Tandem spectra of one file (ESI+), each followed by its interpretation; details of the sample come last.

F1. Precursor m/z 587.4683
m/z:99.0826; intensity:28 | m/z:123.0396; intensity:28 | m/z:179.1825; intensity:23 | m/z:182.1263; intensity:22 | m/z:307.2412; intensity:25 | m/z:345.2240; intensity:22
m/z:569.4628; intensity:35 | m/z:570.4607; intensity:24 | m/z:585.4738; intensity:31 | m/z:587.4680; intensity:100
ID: The ion is C37H63O5+. A better scan would help confirm this. Much of the strong signal is not assigned to this ion. RT = 11.8 min

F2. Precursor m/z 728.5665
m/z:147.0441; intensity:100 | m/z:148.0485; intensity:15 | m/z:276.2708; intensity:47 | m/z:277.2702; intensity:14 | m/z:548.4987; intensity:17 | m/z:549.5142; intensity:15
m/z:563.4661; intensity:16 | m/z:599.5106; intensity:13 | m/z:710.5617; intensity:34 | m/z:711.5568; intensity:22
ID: The ion is C41H78NO9+. A better scan would help confirm this. RT = 11.9 min

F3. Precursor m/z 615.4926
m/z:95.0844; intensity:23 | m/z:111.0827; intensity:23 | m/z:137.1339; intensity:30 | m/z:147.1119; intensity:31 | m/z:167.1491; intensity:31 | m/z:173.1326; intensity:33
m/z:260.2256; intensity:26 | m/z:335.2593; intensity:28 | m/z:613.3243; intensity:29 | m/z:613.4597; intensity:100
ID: By mass alone: 173.1326 C13H17+. No formula scored well. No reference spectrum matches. RT = 11.6 min

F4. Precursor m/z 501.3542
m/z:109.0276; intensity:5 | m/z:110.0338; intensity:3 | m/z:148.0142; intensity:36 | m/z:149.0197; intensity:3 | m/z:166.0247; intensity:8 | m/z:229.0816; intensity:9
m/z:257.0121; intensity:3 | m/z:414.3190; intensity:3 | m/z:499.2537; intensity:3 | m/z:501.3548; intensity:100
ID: Ion formula probably C29H50NaO5+. This ion alone may not settle the call. RT = 11.5 min

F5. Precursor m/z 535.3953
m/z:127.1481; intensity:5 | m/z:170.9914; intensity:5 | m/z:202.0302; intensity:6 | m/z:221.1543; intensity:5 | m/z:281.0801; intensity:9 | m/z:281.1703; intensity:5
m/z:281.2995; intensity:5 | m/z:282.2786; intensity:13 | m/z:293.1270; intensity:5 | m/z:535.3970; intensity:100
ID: By mass alone: 127.1481 C9H19+. No formula scored well. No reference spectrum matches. RT = 11.7 min

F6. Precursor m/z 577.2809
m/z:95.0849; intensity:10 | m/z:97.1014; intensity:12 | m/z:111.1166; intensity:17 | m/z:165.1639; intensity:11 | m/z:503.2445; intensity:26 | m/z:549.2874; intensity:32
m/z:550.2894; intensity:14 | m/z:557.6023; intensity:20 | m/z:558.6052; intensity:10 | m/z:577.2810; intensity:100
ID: By mass alone: 165.1639 C12H21+, 111.1166 C8H15+, 97.1014 C7H13+, 95.0849 C7H11+. No formula scored well. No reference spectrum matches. RT = 11.4 min

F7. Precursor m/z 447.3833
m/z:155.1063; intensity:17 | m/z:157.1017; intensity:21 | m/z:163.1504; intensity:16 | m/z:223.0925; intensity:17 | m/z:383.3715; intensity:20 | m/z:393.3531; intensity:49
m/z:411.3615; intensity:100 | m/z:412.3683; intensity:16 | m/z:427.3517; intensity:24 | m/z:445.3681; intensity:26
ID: Losses from the precursor: 2 H2O to 411.3615. The ion is C29H51O3+. RT = 11.7 min

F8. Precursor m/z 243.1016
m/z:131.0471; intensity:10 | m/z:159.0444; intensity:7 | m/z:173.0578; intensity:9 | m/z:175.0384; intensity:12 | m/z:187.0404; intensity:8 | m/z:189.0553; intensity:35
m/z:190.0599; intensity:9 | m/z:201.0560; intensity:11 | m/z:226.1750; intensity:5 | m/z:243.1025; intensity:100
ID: Losses from the precursor: C5H8 to 175.0384. The ion is C15H15O3+. A better scan would help confirm this. RT = 11.6 min

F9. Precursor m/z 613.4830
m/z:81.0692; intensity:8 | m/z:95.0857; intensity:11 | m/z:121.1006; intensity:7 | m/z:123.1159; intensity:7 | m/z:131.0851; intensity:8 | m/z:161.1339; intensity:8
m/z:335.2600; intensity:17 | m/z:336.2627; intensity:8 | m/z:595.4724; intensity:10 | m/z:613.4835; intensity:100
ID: Losses from the precursor: H2O to 595.4724. The ion is C39H65O5+. Class: Glycerolipids. Estimated probability 1.00. RT = 11.9 min

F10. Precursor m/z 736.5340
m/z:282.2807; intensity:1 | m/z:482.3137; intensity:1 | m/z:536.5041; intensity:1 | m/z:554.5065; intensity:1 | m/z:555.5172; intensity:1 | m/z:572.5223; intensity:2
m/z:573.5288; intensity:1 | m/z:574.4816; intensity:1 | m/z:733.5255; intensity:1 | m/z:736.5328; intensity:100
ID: Losses from the precursor: C6H10O5 to 574.4816. Ion formula probably C40H75NNaO9+. RT = 11.5 min

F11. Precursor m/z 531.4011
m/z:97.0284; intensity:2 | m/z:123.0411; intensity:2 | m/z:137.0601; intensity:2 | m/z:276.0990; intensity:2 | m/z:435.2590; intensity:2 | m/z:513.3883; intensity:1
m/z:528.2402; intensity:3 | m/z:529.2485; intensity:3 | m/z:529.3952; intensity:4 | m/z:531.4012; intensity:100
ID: By mass alone: 137.0601 C8H9O2+, 97.0284 C5H5O2+. No formula scored well. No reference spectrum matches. RT = 11.4 min

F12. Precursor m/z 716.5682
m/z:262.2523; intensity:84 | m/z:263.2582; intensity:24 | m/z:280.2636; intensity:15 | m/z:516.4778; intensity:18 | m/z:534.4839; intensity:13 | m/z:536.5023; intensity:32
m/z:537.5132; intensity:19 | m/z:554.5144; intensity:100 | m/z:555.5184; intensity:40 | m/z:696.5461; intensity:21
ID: Losses from the precursor: C6H10O5 to 554.5144. Probably HexCer 34:1;O3, C40H77NO9, as [M+H]+. A better scan would help confirm this. Estimated probability 0.70. RT = 11.4 min

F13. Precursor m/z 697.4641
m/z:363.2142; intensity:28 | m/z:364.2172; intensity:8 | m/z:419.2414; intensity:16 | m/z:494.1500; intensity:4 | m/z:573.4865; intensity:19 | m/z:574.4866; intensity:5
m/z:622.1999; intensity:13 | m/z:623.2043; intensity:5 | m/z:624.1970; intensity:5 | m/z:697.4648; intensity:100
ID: No formula scored well. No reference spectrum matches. RT = 11.7 min

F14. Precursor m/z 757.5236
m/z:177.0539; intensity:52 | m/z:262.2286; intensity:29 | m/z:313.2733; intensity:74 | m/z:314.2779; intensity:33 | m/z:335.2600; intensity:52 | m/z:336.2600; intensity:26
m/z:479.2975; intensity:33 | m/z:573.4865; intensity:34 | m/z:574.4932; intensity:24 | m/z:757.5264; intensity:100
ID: Ion formula probably C45H73O9+. A better scan would help confirm this. RT = 11.9 min

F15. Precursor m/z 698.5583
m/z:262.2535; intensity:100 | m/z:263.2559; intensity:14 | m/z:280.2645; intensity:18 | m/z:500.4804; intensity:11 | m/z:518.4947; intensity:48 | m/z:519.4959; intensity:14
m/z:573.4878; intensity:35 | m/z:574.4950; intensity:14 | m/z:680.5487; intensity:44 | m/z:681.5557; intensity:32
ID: Losses from the precursor: H2O to 680.5487, C6H12O6 to 518.4947. Fragment formulas: 573.4878 C37H65O4+, 518.4947 C34H64NO2+, 262.2535 C18H32N+. Tentatively the lipid HexCer 34:2;O2 (C40H75NO8, [M+H]+). Estimated probability 0.58. RT = 11.8 min

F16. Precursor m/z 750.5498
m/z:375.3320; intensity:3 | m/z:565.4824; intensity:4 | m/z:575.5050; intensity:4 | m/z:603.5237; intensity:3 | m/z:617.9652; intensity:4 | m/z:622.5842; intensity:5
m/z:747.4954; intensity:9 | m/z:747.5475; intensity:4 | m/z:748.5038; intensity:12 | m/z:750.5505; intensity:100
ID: Ion formula probably C41H77NNaO9+. This ion alone may not settle the call. RT = 11.8 min

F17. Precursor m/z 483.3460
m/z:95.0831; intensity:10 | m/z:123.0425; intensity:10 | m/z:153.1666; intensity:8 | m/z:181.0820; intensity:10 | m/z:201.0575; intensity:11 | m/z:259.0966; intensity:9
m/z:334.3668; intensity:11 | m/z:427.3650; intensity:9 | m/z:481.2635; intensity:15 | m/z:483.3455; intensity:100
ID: Ion formula probably C29H48NaO4+. This ion alone may not settle the call. RT = 11.8 min

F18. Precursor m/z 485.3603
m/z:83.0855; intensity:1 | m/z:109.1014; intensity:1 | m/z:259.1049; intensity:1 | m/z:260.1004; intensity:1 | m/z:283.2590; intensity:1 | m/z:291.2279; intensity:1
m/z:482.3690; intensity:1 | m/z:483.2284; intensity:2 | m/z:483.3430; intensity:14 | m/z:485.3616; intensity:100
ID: Assigned ions: 109.1014 C8H13+, 83.0855 C6H11+. Ion formula probably C29H50NaO4+. RT = 11.6 min

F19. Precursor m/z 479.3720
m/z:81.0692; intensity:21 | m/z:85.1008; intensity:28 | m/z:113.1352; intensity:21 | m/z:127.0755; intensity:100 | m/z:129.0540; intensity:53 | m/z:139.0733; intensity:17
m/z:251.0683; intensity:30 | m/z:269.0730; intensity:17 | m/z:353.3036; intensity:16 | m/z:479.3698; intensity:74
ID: By mass alone: 127.0755 C7H11O2+, 85.1008 C6H13+. No formula scored well. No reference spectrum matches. RT = 11.6 min

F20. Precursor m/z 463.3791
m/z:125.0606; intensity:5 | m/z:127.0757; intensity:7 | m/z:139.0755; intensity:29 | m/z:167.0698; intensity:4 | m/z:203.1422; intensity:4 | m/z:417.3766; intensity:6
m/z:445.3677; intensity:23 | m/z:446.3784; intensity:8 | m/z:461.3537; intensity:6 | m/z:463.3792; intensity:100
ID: Losses from the precursor: H2O to 445.3677. Ion formula probably C29H51O4+. Estimated probability 0.83. RT = 11.5 min

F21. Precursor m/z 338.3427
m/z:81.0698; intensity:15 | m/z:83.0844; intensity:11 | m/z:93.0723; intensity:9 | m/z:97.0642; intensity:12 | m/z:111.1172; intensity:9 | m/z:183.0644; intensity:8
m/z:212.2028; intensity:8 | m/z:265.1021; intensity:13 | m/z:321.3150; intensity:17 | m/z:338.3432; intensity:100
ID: Losses from the precursor: NH3 to 321.3150. The ion is C22H44NO+. A better scan would help confirm this. RT = 11.8 min

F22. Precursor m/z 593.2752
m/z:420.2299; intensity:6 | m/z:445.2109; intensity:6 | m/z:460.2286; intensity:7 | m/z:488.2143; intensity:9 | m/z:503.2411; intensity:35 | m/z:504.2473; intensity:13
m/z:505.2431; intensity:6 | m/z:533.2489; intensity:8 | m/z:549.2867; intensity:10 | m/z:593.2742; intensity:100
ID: Peaks explained: 549.2867 C34H37N4O3+, 460.2286 C32H30NO2+, 445.2109 C27H29N2O4+. Ion formula probably C35H37N4O5+. Class: Tetrapyrroles and derivatives. Estimated probability 0.51. RT = 11.6 min

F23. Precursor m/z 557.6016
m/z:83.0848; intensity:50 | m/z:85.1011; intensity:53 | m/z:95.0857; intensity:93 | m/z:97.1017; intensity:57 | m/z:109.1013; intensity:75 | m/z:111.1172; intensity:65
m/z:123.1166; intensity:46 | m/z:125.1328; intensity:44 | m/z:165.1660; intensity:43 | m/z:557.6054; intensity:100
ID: Candidate ion formulas, none certain: C40H77+ 0.82. Under C40H77+: fragment formulas: 111.1172 C8H15+, 109.1013 C8H13+, 95.0857 C7H11+. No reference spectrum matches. RT = 11.4 min

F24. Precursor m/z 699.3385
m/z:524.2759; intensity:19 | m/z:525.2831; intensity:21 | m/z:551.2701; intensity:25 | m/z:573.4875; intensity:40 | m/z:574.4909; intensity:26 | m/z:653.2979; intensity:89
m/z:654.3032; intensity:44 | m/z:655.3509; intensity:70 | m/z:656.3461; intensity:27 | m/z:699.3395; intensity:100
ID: Losses from the precursor: C2H6O to 653.2979. No formula scored well. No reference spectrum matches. RT = 11.4 min

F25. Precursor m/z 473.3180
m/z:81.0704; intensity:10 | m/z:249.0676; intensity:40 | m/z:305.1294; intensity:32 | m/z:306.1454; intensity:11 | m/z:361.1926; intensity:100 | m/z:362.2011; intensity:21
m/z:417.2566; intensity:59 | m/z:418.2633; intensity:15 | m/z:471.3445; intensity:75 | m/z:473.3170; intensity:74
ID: Ion formula probably C29H46O3P+. Class: Benzene and substituted derivatives. Estimated probability 0.60. RT = 11.3 min

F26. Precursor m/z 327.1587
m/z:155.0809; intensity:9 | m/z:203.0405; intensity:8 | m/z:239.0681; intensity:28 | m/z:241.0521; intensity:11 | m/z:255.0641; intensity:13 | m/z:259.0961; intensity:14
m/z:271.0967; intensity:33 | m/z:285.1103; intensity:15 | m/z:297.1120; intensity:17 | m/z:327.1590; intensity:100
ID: Losses from the precursor: C4H8 to 271.0967, C5H8 to 259.0961. The ion is C20H23O4+. A better scan would help confirm this. RT = 11.3 min

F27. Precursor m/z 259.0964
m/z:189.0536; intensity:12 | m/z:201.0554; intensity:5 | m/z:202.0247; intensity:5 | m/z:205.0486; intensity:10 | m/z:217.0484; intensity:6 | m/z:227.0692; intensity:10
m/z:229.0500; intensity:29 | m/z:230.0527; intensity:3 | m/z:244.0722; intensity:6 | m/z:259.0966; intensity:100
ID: Losses from the precursor: CH4O to 227.0692, C3H6 to 217.0484. Likely formula C15H14O4 ([M+H]+, ion C15H15O4+). Class: Coumarins and derivatives. Estimated probability 0.89. RT = 11.9 min.
Possible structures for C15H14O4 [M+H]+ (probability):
- Xanthoxyletin, COc1c2c(cc3oc(=O)ccc13)OC(C)(C)C=C2 (0.24)
- 5-Methoxyseselin, COc1cc2c(c3oc(=O)ccc13)C=CC(C)(C)O2 (0.07)
- other (0.69)

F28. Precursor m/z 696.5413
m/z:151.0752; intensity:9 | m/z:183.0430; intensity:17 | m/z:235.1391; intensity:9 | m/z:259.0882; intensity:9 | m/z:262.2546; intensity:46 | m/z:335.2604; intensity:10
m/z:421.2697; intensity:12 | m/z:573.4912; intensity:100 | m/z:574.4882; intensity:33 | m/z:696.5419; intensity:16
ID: The ion is C40H74NO8+. A better scan would help confirm this. RT = 11.6 min

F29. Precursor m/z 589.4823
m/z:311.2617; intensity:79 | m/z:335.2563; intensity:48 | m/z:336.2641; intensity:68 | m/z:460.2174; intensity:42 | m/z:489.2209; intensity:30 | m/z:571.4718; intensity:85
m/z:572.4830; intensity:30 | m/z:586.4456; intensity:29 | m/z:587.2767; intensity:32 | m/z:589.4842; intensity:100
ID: Losses from the precursor: H2O to 571.4718. Ion formula probably C37H65O5+. RT = 11.4 min

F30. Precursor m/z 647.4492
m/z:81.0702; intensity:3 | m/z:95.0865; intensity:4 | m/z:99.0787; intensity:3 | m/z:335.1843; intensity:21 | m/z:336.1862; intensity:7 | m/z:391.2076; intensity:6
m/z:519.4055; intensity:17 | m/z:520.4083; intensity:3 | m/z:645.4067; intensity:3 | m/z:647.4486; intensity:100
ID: Peaks explained: 519.4055 C32H55O5+, 391.2076 C20H32NaO6+, 335.1843 C19H27O5+, 81.0702 C6H9+. Ion formula probably C36H64NaO8+. Estimated probability 0.57. RT = 11.5 min

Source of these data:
Organism or sample type: Citrus sinensis
Instrument: maXis 4G
Study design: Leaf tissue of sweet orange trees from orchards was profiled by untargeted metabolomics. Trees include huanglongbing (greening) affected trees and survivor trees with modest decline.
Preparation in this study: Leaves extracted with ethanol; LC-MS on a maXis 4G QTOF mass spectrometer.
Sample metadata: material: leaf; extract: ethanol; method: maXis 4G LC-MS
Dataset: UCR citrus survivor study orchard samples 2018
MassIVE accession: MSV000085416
